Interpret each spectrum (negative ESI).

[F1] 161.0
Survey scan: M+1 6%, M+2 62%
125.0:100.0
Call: The ion is C6H3Cl2O-. Possibly formed in the source. RT 48.9 min. CE 35.

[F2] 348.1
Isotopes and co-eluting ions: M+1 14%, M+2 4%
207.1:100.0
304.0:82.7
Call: Tentatively Ampicillin, CC1(C)SC2C(NC(=O)C(N)c3ccccc3)C(=O)N2C1C(=O)O or a related isomer (C16H19N3O4S, [M-H]-). A better scan would help confirm this. (p = 0.68). RT 49.0 min. CE 35.
Possible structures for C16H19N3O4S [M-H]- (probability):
Ampicillin, CC1(C)SC2C(NC(=O)C(N)c3ccccc3)C(=O)N2C1C(=O)O 0.68
Penicillin T, CC1(C)SC2C(NC(=O)Cc3ccc(N)cc3)C(=O)N2C1C(=O)O 0.03
not listed 0.29

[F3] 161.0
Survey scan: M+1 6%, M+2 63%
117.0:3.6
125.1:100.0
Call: The ion is C6H3Cl2O-. Possibly formed in the source. RT 49.0 min. CE 35.

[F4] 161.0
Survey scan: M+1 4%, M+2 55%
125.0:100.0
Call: The ion is C6H3Cl2O-. Possibly formed in the source. RT 49.0 min. CE 35.

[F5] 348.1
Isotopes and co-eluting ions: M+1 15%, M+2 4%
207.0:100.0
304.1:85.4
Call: Tentatively Ampicillin, CC1(C)SC2C(NC(=O)C(N)c3ccccc3)C(=O)N2C1C(=O)O or a related isomer (C16H19N3O4S, [M-H]-). A better scan would help confirm this. (p = 0.56). RT 49.0 min. CE 35.
Possible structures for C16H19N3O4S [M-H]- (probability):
Ampicillin, CC1(C)SC2C(NC(=O)C(N)c3ccccc3)C(=O)N2C1C(=O)O 0.56
CC1(C)SC2CN(NC(=O)Cc3ccccc3)C(=O)N2C1C(=O)O 0.06
Penicillin T, CC1(C)SC2C(NC(=O)Cc3ccc(N)cc3)C(=O)N2C1C(=O)O 0.06
cephradine, CC1=C(C(=O)O)N2C(=O)C(NC(=O)C(N)C3=CCC=CC3)C2SC1 0.04
not listed 0.28

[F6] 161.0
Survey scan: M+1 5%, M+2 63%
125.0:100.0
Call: Ion formula probably C6H3Cl2O-. Possibly formed in the source. RT 49.0 min. CE 35.

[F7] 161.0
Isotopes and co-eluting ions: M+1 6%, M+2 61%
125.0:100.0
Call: Ion formula probably C6H3Cl2O-. Possibly formed in the source. RT 49.1 min. CE 35.

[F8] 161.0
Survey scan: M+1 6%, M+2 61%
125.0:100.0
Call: The ion is C6H3Cl2O-. Possibly formed in the source. RT 49.1 min. CE 35.

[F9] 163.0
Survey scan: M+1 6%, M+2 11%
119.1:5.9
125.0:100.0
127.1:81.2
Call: Likely inorganic or metal-containing ion. A better scan would help confirm this. (p = 0.78). RT 49.1 min. CE 35.

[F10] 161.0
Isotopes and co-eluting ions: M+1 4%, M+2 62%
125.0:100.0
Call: The ion is C6H3Cl2O-. Possibly formed in the source. RT 49.2 min. CE 35.

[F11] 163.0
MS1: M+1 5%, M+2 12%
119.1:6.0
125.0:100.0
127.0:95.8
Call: Likely inorganic or metal-containing ion. A better scan would help confirm this. (p = 0.78). RT 49.2 min. CE 35.

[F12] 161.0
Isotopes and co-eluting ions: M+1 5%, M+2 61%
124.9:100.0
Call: Ion formula probably C6H3Cl2O-. Possibly formed in the source. RT 49.2 min. CE 35.

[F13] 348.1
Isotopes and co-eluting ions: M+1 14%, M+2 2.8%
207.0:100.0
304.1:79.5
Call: Tentatively Ampicillin, CC1(C)SC2C(NC(=O)C(N)c3ccccc3)C(=O)N2C1C(=O)O or a related isomer (C16H19N3O4S, [M-H]-). A better scan would help confirm this. (p = 0.68). RT 49.2 min. CE 35.
Possible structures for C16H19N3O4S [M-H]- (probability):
Ampicillin, CC1(C)SC2C(NC(=O)C(N)c3ccccc3)C(=O)N2C1C(=O)O 0.68
Penicillin T, CC1(C)SC2C(NC(=O)Cc3ccc(N)cc3)C(=O)N2C1C(=O)O 0.03
not listed 0.29

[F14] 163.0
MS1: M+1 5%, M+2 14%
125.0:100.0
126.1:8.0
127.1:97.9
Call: Likely inorganic or metal-containing ion. A better scan would help confirm this. (p = 0.78). RT 49.2 min. CE 35.

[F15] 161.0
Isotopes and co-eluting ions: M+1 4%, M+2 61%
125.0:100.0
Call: The ion is C6H3Cl2O-. Possibly formed in the source. RT 49.2 min. CE 35.

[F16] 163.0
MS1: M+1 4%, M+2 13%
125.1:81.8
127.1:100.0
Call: Likely inorganic or metal-containing ion. A better scan would help confirm this. (p = 0.78). RT 49.2 min. CE 35.

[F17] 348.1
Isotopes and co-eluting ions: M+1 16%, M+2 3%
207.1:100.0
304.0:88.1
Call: Ion formula probably C16H18N3O4S-. A better scan would help confirm this. RT 49.2 min. CE 35.

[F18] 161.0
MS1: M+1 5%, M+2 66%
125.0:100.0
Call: The ion is C6H3Cl2O-. Possibly formed in the source. RT 49.2 min. CE 35.

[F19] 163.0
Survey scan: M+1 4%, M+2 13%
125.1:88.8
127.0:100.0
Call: Likely inorganic or metal-containing ion. A better scan would help confirm this. (p = 0.78). RT 49.3 min. CE 35.

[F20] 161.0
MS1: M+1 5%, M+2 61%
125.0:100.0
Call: Ion formula probably C6H3Cl2O-. Possibly formed in the source. RT 49.3 min. CE 35.

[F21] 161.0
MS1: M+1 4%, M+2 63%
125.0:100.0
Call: Ion formula probably C6H3Cl2O-. Possibly formed in the source. RT 49.3 min. CE 35.

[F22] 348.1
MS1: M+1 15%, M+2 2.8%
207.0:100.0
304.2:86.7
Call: Ion formula probably C16H18N3O4S-. A better scan would help confirm this. RT 49.3 min. CE 35.

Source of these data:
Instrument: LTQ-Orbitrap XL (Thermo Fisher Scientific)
Sample metadata: blank or medium control
Study: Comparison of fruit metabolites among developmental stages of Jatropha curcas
